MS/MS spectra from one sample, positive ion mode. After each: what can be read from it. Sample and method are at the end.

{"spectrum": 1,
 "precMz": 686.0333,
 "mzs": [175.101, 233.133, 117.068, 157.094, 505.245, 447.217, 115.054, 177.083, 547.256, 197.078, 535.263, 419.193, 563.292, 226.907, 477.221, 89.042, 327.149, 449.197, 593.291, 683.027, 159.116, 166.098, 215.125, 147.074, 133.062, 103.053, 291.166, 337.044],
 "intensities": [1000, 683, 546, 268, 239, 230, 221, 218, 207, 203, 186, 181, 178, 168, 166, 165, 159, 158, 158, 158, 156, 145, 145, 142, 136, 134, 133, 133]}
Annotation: Small ions: 159.116 C12H15+, 147.074 C5H11N2O3+, 117.068 C9H9+, 115.054 C9H7+, 103.053 C8H7+. Retention time: 631 s.

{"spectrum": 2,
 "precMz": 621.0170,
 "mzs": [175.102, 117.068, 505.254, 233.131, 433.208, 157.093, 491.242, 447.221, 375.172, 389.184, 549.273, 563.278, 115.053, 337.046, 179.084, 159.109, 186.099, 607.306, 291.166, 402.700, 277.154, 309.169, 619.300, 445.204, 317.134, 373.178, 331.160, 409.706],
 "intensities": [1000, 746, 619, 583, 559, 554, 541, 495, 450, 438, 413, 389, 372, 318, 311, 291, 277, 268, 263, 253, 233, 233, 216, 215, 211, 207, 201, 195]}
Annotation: Small ions: 117.068 C9H9+, 115.053 C9H7+. Retention time: 632 s.

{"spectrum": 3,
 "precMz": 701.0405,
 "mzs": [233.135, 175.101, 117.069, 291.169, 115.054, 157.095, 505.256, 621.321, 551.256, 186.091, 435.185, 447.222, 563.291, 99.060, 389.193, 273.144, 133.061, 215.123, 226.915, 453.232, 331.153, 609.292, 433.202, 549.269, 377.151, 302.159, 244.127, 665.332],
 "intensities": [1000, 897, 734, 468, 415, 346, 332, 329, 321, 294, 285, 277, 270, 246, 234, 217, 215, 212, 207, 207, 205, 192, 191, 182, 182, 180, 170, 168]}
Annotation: Small ions: 117.069 C9H9+, 115.054 C9H7+. Retention time: 634 s.

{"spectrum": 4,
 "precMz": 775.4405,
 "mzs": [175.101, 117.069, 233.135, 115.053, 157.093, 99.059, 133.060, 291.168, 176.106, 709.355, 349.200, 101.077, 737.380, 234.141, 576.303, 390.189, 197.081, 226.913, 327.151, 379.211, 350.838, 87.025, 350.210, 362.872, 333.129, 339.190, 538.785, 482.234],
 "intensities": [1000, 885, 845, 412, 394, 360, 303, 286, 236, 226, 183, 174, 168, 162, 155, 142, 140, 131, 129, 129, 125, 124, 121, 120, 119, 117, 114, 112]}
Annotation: Small ions: 117.069 C9H9+, 115.053 C9H7+. Retention time: 634 s.

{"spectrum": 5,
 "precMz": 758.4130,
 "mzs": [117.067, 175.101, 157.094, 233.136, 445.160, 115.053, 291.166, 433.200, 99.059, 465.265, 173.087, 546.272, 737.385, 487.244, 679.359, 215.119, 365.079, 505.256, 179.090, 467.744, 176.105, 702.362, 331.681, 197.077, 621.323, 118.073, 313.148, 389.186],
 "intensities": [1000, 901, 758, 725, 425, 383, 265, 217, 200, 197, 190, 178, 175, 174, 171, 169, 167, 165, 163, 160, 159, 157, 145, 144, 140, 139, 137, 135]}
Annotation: Small ions: 115.053 C9H7+. Retention time: 634 s.

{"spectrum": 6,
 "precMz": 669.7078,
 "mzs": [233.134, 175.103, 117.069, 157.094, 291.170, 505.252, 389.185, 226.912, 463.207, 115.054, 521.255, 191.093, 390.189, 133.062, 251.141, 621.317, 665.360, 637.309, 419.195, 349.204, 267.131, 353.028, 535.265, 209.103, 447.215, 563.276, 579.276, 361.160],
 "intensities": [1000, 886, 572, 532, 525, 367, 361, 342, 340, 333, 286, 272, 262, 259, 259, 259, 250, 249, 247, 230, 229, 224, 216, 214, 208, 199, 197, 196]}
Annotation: Small ions: 117.069 C9H9+, 115.054 C9H7+. Retention time: 637 s.

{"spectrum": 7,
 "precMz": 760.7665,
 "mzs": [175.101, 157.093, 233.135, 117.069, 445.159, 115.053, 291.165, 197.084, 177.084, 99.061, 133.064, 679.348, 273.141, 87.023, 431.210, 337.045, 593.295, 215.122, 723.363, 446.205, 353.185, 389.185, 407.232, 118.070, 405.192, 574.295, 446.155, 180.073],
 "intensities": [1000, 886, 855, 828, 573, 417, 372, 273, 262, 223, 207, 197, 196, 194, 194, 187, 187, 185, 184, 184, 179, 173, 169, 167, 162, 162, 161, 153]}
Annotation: Small ions: 117.069 C9H9+, 115.053 C9H7+. Retention time: 638 s.

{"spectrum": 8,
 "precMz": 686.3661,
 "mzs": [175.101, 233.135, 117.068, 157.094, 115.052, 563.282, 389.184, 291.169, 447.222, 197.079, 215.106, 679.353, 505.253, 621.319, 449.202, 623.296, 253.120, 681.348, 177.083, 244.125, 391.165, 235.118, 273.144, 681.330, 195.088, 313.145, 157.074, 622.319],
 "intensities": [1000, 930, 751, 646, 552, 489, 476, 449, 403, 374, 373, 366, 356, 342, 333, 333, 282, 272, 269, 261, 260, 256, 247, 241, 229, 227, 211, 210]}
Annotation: Small ions: 157.074 C10H9N2+, 115.052 C9H7+. Retention time: 641 s.

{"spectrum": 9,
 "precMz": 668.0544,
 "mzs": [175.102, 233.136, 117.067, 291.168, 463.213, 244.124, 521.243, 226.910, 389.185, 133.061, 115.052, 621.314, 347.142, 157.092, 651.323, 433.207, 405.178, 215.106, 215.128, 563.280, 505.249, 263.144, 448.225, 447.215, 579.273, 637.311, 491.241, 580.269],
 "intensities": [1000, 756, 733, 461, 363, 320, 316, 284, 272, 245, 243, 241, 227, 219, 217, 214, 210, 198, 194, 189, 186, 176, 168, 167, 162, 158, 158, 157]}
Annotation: Small ions: 115.052 C9H7+. Retention time: 641 s.

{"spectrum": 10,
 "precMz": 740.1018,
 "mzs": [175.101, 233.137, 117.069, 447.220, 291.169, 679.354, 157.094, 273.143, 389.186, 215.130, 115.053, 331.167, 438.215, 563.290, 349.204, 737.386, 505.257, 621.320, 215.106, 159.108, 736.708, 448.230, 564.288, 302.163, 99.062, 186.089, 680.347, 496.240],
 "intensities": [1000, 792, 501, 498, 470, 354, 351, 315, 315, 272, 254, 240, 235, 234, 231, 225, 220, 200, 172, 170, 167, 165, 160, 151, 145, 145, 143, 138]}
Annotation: Small ions: 117.069 C9H9+, 115.053 C9H7+. Retention time: 643 s.

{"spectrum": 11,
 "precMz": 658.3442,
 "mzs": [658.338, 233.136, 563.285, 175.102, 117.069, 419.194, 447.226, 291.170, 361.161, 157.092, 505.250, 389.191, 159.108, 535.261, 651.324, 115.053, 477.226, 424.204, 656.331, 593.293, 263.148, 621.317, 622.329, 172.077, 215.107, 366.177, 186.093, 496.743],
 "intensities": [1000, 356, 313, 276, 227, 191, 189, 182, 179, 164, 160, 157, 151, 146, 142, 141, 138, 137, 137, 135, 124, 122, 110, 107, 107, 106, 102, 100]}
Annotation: Small ions: 117.069 C9H9+, 115.053 C9H7+. Retention time: 644 s.

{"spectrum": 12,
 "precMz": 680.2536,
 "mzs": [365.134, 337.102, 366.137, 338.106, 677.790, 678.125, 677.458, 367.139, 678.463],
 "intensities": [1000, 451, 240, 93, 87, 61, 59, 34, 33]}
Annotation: Formula candidates: C32H42NO15+ 0.24. Retention time: 669 s.

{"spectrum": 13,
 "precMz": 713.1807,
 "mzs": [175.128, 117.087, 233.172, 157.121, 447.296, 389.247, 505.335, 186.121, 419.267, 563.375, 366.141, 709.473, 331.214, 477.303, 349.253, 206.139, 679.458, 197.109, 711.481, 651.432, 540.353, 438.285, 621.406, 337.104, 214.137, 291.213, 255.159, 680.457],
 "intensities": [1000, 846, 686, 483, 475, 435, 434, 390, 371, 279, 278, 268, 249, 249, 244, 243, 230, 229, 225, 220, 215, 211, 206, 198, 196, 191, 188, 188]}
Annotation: Not annotated. Retention time: 714 s.

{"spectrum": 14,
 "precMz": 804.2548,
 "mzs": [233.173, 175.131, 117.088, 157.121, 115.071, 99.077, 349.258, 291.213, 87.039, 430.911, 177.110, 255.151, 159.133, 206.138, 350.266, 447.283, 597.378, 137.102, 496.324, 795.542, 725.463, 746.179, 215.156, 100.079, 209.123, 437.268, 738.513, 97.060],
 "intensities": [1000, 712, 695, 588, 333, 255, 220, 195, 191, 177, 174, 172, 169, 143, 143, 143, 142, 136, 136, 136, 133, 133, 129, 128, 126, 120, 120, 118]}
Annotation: Ion formula probably C34H46NO21+. A better scan would help confirm this. Retention time: 724 s.

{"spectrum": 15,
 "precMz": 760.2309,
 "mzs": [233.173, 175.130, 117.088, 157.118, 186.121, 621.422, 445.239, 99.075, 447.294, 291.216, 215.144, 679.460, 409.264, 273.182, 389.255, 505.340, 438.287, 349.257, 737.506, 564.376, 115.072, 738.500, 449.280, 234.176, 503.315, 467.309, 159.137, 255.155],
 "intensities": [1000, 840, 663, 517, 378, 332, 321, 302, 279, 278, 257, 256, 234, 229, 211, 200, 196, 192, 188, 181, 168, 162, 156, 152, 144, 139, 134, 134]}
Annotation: Ion formula probably C32H42NO20+. A better scan would help confirm this. Much of the strong signal is not assigned to this ion. Retention time: 742 s.

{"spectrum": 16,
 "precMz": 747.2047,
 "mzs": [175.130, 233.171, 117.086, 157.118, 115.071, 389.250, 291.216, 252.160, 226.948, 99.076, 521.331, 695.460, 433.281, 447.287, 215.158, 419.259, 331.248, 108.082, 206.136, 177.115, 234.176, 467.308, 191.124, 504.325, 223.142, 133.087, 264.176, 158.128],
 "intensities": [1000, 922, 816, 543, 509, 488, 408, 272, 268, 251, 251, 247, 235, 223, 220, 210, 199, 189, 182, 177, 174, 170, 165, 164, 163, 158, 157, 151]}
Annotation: No annotation. Retention time: 746 s.

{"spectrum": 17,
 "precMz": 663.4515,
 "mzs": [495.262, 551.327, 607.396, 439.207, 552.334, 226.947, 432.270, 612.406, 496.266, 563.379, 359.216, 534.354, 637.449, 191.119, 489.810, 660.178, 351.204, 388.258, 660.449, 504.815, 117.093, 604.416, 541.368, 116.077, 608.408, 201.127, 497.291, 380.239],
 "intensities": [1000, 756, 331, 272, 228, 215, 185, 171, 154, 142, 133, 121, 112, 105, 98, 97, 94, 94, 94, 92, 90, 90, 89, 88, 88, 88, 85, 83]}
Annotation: Tentatively Tris(2,4-di-tert-butylphenyl)phosphate, CC(C)(C)c1ccc(OP(=O)(Oc2ccc(C(C)(C)C)cc2C(C)(C)C)Oc2ccc(C(C)(C)C)cc2C(C)(C)C)c(C(C)(C)C)c1 (C42H63O4P, [M+H]+). Retention time: 758 s.

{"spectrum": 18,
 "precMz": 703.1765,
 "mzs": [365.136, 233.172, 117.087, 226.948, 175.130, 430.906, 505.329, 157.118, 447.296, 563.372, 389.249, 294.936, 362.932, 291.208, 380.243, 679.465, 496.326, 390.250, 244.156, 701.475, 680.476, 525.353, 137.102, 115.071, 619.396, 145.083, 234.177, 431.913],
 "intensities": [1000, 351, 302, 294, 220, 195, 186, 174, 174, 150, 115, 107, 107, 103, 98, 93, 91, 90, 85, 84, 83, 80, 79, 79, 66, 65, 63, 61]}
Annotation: No confident match or formula. Retention time: 766 s.

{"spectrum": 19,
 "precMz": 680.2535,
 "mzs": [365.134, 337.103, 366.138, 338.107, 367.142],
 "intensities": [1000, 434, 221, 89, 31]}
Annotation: Formula candidates: C32H42NO15+ 0.31. Retention time: 784 s.

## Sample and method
Organism or sample type: Mus musculus
Instrument: maXis
Material: feces
Strain: C57BL/6NHsd
Data set: Letrozole Treated Mice Fecal Metabolome
